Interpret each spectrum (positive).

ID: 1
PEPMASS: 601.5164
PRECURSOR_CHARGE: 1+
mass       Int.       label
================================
601.518    100        C39H69O4+ precursor
265.252    16         C18H33O+
263.237    18         C18H31O+
163.148    8          C12H19+
149.132    12         C11H17+
137.132    8          C10H17+
135.117    21         C10H15+
123.117    17         C9H15+
121.101    20         C9H13+
109.101    25         C8H13+
107.085    9          C8H11+
97.101     13         C7H13+
95.085     36         C7H11+
93.069     9          C7H9+
Annotation: Tentative composition C39H69O4+. Estimated probability 0.85. Elutes at 1666 s.

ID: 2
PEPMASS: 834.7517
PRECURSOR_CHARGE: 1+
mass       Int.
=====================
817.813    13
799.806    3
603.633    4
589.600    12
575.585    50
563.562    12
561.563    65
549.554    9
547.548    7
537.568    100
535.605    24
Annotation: The ion is C52H100NO6+. A better scan would help confirm this. Elutes at 1647 s.

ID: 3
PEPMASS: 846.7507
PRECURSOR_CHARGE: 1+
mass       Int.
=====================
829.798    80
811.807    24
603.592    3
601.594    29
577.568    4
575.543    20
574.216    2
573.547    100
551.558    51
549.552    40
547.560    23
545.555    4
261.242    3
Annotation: The ion is C53H100NO6+. A better scan would help confirm this. Elutes at 1644 s.

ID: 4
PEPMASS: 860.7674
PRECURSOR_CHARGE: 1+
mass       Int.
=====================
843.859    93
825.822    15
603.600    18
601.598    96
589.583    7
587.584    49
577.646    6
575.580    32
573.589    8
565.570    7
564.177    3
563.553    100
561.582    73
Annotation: Tentative composition C54H102NO6+. A better scan would help confirm this. Elutes at 1657 s.

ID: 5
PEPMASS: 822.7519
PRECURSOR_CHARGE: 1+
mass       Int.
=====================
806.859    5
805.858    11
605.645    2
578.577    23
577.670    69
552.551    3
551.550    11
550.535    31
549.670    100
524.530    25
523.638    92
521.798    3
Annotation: The ion is C51H100NO6+. A better scan would help confirm this. Elutes at 1661 s.

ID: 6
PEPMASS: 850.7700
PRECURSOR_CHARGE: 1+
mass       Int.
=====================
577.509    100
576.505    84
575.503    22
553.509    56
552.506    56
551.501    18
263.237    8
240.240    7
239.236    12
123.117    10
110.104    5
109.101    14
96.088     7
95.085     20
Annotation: Tentative composition C53H102NO6+. The selected precursor is its M+2 isotope peak. Elutes at 1672 s.

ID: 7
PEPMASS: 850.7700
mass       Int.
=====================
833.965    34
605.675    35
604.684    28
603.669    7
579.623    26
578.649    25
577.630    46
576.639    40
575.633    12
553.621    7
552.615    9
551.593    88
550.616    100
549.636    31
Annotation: Tentative composition C53H102NO6+. The selected precursor is its M+2 isotope peak. Elutes at 1663 s.

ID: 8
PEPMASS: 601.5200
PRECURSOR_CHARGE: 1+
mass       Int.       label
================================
601.517    100        C39H69O4+ precursor
265.252    13         C18H33O+
263.237    16         C18H31O+
163.148    8          C12H19+
149.132    13         C11H17+
137.132    8          C10H17+
135.117    22         C10H15+
123.117    16         C9H15+
121.101    23         C9H13+
109.101    28         C8H13+
107.085    11         C8H11+
97.101     13         C7H13+
95.085     40         C7H11+
93.069     12         C7H9+
Annotation: Likely formula C39H70O5 ([M+H-H2O]+, ion C39H69O4+). Estimated probability 0.84. Elutes at 1649 s.

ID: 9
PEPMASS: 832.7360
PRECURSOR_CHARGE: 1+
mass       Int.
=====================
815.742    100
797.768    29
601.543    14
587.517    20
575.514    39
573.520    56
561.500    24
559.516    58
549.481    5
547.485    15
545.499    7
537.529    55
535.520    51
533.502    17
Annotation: Tentative composition C52H98NO6+. Elutes at 1627 s.

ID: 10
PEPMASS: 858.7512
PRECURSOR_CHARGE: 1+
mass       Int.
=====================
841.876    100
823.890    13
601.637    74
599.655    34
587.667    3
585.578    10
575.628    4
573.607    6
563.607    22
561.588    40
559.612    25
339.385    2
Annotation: The ion is C54H100NO6+. A better scan would help confirm this. Elutes at 1633 s.

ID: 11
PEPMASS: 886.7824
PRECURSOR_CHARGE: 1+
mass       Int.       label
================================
869.826    100
851.822    9
613.568    3
603.600    2
601.542    16         C39H71NO3+•
599.561    39         C37H75O5+
591.576    11
589.553    49         C39H73O3+
587.576    21         C40H75O2+
Annotation: Tentative composition C56H104NO6+. Estimated probability 0.77. Elutes at 1659 s.

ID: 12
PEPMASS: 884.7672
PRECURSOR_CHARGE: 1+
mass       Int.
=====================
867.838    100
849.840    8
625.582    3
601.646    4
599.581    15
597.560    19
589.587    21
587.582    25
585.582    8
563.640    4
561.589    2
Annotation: Tentative composition C56H102NO6+. Some main peaks are unassigned, so the spectrum may be mixed. Elutes at 1635 s.

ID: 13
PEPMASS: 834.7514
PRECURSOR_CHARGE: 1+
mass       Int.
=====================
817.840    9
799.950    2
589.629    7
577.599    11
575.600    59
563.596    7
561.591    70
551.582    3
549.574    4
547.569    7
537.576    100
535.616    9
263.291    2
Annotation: The ion is C52H100NO6+. A better scan would help confirm this. Elutes at 1655 s.

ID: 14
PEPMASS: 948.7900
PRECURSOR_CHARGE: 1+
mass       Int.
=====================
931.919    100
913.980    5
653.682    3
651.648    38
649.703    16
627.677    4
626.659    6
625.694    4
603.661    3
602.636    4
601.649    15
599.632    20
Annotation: Tentative composition C61H104NO6+. The selected precursor is its M+2 isotope peak. Elutes at 1629 s.

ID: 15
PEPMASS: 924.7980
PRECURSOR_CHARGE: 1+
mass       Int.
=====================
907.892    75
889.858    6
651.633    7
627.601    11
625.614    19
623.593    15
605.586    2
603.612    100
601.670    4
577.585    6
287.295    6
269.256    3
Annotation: Tentative composition C59H106NO6+. Elutes at 1663 s.

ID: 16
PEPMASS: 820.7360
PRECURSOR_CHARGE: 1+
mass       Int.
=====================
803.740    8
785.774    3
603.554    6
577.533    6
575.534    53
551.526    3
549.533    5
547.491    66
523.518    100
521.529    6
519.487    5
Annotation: Tentative composition C51H98NO6+. Elutes at 1642 s.

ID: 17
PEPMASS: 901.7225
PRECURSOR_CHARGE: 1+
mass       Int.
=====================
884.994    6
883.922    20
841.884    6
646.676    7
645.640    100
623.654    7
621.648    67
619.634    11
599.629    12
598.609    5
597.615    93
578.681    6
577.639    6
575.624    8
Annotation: The ion is C57H98NaO6+. A better scan would help confirm this. Elutes at 1635 s.

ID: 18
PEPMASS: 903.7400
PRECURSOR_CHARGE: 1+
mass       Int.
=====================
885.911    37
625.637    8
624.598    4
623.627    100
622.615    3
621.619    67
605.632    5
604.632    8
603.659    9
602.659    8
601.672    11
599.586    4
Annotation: The ion is C57H100NaO6+. A better scan would help confirm this. Elutes at 1644 s.

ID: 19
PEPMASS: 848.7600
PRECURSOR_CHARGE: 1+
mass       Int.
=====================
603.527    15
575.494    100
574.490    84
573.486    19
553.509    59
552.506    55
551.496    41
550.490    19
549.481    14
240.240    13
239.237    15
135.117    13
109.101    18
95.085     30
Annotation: The ion is C53H100NO6+. The selected precursor is its M+2 isotope peak. Elutes at 1646 s.

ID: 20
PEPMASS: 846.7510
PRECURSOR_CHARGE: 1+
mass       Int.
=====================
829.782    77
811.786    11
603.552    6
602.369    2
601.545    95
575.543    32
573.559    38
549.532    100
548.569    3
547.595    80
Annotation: Tentative composition C53H100NO6+. Elutes at 1634 s.

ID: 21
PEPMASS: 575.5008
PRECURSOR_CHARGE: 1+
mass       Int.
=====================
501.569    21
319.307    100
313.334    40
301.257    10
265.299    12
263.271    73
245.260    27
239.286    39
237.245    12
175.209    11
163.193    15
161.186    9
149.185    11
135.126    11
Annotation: The ion is C37H67O4+. A better scan would help confirm this. Elutes at 1639 s.

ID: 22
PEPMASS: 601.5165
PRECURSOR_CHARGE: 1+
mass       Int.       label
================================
601.518    100        C39H69O4+ precursor
265.252    11         C18H33O+
263.237    14         C18H31O+
163.148    8          C12H19+
149.132    12         C11H17+
137.132    7          C10H17+
135.117    19         C10H15+
123.117    14         C9H15+
121.101    21         C9H13+
109.101    25         C8H13+
107.085    10         C8H11+
97.101     11         C7H13+
95.085     36         C7H11+
93.070     10         C7H9+
Annotation: Tentative composition C39H69O4+. Estimated probability 0.85. Elutes at 1676 s.

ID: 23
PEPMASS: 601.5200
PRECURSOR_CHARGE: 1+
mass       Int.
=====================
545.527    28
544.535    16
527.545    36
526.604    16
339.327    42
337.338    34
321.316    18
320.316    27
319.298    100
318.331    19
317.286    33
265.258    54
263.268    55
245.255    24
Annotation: Tentative composition C39H69O4+. A better scan would help confirm this. Elutes at 1649 s.

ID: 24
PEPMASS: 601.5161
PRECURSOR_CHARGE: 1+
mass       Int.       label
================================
601.518    100        C39H69O4+ precursor
265.252    16         C18H33O+
263.237    19         C18H31O+
163.148    8          C12H19+
149.132    13         C11H17+
137.132    9          C10H17+
135.117    23         C10H15+
123.117    19         C9H15+
121.101    24         C9H13+
109.101    30         C8H13+
107.085    10         C8H11+
97.101     14         C7H13+
95.085     43         C7H11+
93.070     11         C7H9+
Annotation: Likely formula C39H70O5 ([M+H-H2O]+, ion C39H69O4+). Estimated probability 0.85. Elutes at 1639 s.

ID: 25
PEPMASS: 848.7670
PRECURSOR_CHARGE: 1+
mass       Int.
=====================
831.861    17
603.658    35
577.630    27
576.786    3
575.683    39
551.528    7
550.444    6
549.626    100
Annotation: The ion is C53H102NO6+. A better scan would help confirm this. Elutes at 1661 s.

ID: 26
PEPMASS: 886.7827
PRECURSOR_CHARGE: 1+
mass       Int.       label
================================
869.872    100
851.876    8
603.584    2
601.593    34         C41H77O2+
599.606    33
591.604    6          C40H79O2+
589.617    64
587.633    37
Annotation: Tentative composition C56H104NO6+. Estimated probability 0.79. Elutes at 1651 s.

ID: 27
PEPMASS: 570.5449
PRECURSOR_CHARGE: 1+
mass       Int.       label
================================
570.546    100        C35H72NO4+ precursor
272.296    20
254.286    10
225.221    17         C15H29O+
149.132    8          C11H17+
137.132    6          C10H17+
135.117    21         C10H15+
123.117    13         C9H15+
121.101    20         C9H13+
111.117    7          C8H15+
109.101    27         C8H13+
107.085    5          C8H11+
97.101     11         C7H13+
95.085     41         C7H11+
Annotation: Tentative composition C35H72NO4+. A better scan would help confirm this. Estimated probability 0.56. Elutes at 1663 s.

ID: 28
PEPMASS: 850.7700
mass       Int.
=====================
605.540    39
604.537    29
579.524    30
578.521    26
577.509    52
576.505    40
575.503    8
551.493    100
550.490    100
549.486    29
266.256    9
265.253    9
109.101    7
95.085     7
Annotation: Tentative composition C53H102NO6+. The selected precursor is its M+2 isotope peak. Elutes at 1663 s.

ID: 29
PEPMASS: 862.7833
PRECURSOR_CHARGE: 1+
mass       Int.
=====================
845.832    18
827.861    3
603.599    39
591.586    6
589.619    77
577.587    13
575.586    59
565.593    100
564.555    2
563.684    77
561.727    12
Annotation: Tentative composition C54H104NO6+. Elutes at 1675 s.

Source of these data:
Sample origin: Homo sapiens
Acquired on: LTQ Velos ETD
Material: blood plasma
Method: LC-MS/MS lipidomics, positive mode
Study: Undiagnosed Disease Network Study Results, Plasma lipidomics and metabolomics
